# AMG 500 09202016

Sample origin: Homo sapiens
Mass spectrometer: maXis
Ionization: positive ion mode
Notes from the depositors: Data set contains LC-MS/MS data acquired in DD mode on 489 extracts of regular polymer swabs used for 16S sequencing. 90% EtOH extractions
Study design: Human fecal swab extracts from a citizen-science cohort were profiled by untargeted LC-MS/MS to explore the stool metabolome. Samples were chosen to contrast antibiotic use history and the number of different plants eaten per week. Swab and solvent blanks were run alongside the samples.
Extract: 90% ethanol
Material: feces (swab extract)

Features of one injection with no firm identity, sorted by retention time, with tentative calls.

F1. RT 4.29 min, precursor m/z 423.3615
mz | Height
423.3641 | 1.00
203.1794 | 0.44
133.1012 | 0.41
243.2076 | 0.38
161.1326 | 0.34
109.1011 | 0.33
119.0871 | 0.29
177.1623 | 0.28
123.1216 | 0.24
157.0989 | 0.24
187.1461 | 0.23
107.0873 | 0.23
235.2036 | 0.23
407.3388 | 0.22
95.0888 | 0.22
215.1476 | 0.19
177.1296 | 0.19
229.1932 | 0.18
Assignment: Tentative composition C30H47O+. Much of the strong signal is not assigned to this ion.

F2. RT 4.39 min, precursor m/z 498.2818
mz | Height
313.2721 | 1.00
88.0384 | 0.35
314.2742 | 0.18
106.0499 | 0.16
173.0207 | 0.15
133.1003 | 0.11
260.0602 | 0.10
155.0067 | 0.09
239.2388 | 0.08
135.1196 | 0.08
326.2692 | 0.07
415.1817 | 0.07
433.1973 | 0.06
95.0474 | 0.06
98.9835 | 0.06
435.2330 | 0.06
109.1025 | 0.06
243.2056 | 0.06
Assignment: Composition C22H45NO9P+; not identified further.

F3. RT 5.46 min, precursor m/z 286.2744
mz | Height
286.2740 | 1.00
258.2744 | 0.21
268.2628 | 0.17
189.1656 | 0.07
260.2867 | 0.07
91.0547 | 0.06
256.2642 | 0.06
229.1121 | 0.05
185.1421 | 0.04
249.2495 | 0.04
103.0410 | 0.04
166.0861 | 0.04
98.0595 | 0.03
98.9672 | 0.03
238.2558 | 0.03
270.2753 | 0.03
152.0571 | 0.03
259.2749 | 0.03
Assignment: Neutral losses: H2O to 268.2628, CH2O to 256.2642. Ion C17H36NO2+, likely [M+H]+ of C17H35NO2; structure open.

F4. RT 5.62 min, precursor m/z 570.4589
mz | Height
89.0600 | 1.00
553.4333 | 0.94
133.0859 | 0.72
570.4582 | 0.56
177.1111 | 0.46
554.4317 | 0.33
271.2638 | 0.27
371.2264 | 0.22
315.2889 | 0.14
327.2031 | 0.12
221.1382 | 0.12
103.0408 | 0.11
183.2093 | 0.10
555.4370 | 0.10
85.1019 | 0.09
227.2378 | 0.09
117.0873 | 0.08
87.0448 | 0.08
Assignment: Neutral losses: NH3 to 553.4333. Ion C29H64NO9+, likely [M+NH4]+ of C29H60O9; structure open.

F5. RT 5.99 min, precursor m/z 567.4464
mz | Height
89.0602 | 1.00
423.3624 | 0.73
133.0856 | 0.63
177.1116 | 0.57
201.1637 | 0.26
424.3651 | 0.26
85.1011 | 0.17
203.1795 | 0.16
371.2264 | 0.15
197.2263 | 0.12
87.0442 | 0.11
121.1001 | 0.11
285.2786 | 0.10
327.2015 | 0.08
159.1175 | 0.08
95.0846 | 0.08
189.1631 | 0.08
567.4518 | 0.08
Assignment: Ion C30H63O9+, likely [M+H]+ of C30H62O9; structure open. Likely class: Organooxygen compounds. This scan alone may not settle the call.
Possible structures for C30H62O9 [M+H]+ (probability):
- CCCCCCCCCCCCCCOCCOCCOCCOCCOCCOCCOCCOCCO (39%)
- not listed (61%)

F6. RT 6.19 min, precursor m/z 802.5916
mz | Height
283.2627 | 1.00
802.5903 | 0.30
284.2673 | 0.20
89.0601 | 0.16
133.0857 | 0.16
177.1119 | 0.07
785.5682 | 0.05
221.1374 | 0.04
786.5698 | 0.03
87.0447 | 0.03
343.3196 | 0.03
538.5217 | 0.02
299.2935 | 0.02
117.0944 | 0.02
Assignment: Tentatively CCCCCCCCCCCCCCCC(=O)OCCOCCOCCOCCOCCOCCOCCOCCOCCOCCOCCOCCO or a related isomer (C40H80O14, [M+NH4]+). Likely class: Fatty Acyls.
Possible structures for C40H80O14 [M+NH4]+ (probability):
- CCCCCCCCCCCCCCCC(=O)OCCOCCOCCOCCOCCOCCOCCOCCOCCOCCOCCOCCO (42%)
- not listed (58%)

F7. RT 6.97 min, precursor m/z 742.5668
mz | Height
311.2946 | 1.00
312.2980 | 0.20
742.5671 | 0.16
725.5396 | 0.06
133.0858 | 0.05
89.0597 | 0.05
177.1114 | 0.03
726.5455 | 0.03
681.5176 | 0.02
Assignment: Tentatively CCCCCCCCCCCCCCCCCC(=O)OCCOCCOCCOCCOCCOCCOCCOCCOCCOCCO or a related isomer (C38H76O12, [M+NH4]+). Likely class: Fatty Acyls.
Possible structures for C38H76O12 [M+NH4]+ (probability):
- CCCCCCCCCCCCCCCCCC(=O)OCCOCCOCCOCCOCCOCCOCCOCCOCCOCCO (69%)
- not listed (31%)

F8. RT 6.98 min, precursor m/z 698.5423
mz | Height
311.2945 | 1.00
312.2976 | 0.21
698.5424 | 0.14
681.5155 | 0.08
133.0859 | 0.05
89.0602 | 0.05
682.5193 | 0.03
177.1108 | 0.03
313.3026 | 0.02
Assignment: [M+NH4]+ of C36H72O11; probably CCCCCCCCCCCCCCCCCC(=O)OCCOCCOCCOCCOCCOCCOCCOCCOCCO or a near isomer. Likely class: Fatty Acyls.
Possible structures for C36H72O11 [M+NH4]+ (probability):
- CCCCCCCCCCCCCCCCCC(=O)OCCOCCOCCOCCOCCOCCOCCOCCOCCO (70%)
- not listed (30%)

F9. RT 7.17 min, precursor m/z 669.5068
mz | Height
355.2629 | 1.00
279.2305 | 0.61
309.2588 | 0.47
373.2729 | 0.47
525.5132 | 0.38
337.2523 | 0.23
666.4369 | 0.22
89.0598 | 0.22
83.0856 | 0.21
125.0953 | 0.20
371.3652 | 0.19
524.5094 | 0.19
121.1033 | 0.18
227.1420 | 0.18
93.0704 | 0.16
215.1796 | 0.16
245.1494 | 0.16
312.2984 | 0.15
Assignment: By mass alone: 93.0704 C7H9+, 89.0598 C4H9O2+, 83.0856 C6H11+. Commonly read as 89.0598 (polyethylene glycol unit), though other structures fit. No formula scored well. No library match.

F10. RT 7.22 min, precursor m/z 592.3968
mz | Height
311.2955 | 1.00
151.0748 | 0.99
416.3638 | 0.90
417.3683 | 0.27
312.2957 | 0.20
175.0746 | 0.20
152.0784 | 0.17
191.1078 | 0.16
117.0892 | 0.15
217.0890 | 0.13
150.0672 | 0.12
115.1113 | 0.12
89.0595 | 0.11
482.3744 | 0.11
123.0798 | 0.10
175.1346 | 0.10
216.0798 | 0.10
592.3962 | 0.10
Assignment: Neutral losses: C6H8O6 to 416.3638. By mass alone: 89.0595 C4H9O2+. No formula scored well. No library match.

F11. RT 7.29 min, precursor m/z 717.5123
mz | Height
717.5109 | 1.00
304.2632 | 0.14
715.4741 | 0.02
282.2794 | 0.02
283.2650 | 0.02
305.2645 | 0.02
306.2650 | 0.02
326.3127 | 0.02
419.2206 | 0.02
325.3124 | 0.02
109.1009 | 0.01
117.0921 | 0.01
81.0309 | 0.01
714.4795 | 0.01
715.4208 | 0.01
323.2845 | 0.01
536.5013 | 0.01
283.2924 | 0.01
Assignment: By mass alone: 109.1009 C8H13+. No formula scored well. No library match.

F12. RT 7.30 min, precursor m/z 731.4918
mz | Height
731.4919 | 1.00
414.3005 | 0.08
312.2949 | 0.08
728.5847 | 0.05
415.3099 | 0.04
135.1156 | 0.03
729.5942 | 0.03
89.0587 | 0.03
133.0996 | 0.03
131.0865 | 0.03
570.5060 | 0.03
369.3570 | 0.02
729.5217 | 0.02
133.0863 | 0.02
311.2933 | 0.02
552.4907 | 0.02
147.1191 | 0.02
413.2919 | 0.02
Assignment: Tentative composition C37H72NaO12+. This ion alone may not settle the call.

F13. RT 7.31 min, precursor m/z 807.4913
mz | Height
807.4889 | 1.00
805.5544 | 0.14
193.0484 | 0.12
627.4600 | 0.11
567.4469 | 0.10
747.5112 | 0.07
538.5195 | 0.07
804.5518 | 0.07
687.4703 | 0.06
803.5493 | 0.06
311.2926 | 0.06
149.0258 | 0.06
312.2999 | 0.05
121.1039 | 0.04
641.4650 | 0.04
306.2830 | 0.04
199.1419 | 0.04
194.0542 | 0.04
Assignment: No formula scored well. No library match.

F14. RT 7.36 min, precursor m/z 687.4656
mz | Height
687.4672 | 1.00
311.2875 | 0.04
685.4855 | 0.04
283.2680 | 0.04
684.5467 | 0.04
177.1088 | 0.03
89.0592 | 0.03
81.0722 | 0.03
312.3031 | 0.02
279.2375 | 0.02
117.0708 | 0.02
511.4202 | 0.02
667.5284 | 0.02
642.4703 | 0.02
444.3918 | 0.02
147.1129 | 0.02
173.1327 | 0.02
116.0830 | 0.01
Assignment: By mass alone: 173.1327 C13H17+, 147.1129 C6H15N2O2+. No formula scored well. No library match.

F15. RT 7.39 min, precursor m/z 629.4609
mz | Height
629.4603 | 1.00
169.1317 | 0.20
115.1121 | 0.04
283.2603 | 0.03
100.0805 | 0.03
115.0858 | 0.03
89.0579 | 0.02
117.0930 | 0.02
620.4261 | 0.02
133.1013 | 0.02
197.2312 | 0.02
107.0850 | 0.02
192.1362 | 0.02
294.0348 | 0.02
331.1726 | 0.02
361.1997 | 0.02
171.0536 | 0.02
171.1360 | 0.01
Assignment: By mass alone: 133.1013 C10H13+, 115.1121 C7H15O+. No formula scored well. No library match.

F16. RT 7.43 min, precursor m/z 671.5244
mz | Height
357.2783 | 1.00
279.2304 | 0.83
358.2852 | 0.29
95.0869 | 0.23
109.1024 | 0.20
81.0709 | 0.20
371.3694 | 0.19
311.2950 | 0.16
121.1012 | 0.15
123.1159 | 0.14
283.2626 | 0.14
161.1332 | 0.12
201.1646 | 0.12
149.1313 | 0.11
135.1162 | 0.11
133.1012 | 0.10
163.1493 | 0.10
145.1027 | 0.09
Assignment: Tentative composition C42H71O6+.

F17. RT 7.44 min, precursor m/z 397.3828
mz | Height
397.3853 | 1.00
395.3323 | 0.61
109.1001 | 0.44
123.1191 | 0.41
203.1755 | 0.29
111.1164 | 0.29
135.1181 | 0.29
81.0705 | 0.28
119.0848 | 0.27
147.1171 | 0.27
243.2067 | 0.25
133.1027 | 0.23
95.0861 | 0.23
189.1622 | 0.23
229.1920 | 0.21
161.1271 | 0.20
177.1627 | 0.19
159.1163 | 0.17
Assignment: Tentative composition C29H49+.

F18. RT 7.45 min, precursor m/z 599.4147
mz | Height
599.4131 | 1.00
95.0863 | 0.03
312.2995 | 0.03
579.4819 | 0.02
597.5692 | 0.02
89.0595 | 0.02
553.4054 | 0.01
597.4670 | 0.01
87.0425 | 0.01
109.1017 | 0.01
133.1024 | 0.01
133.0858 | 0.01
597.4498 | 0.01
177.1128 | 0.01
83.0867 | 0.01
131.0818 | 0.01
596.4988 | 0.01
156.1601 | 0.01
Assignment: Tentative composition C33H59O9+.

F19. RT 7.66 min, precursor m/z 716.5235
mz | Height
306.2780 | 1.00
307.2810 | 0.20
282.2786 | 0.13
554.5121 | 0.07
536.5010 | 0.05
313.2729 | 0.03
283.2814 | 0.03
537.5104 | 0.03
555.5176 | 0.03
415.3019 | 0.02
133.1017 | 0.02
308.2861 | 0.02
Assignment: Composition C39H75NO8P+; not identified further.

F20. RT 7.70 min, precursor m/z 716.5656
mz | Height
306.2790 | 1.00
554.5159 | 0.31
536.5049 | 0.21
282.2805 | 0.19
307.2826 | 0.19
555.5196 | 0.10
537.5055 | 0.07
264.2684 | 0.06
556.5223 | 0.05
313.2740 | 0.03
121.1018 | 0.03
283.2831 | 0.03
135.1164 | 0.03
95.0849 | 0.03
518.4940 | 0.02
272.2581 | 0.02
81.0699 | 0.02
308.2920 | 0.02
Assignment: Likely the lipid HexCer 34:1;O3 (C40H77NO9, [M+H]+).

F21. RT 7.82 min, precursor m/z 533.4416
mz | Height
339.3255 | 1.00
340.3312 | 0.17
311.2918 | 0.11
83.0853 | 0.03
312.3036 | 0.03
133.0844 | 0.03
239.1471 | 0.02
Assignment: Ion C30H61O7+, likely [M+H]+ of C30H60O7; structure open. Likely class: Fatty Acyls.
Possible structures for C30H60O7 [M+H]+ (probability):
- CCCCCCCCCCCCCCCCCCCC(=O)OCCOCCOCCOCCOCCO (in silico) (22%)
- not listed (78%)

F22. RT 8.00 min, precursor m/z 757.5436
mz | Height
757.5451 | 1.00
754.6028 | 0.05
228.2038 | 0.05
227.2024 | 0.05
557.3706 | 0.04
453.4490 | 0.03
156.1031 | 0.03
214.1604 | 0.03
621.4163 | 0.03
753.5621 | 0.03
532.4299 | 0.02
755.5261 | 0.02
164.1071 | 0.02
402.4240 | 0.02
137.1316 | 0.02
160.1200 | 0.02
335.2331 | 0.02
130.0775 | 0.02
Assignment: Tentative composition C40H78NaO11+. This ion alone may not settle the call.

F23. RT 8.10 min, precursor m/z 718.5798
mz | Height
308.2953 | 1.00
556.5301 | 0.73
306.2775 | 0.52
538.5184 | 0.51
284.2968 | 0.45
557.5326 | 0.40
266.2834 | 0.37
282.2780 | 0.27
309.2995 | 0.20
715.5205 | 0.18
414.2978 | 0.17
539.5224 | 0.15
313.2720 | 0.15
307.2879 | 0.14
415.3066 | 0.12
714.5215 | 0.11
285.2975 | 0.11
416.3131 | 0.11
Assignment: Neutral losses: C6H12O6 to 538.5184. No formula scored well. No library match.

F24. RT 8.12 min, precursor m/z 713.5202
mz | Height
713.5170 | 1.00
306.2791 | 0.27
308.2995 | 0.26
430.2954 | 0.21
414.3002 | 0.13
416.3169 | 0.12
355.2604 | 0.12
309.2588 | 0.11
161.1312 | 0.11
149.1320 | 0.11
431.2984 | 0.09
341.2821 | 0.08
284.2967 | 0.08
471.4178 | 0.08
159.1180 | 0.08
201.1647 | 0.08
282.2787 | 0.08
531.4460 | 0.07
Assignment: Tentative composition C38H74NaO10+. This ion alone may not settle the call.

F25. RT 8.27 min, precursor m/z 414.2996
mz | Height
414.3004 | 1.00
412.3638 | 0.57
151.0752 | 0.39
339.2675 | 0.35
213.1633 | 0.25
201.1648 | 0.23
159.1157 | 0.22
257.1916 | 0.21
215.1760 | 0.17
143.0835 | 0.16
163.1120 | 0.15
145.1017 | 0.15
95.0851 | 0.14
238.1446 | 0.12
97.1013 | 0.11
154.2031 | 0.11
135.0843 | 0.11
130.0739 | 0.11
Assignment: Neutral losses: C2H5NO2 to 339.2675. Composition C26H40NO3+; not identified further. This scan alone may not settle the call.
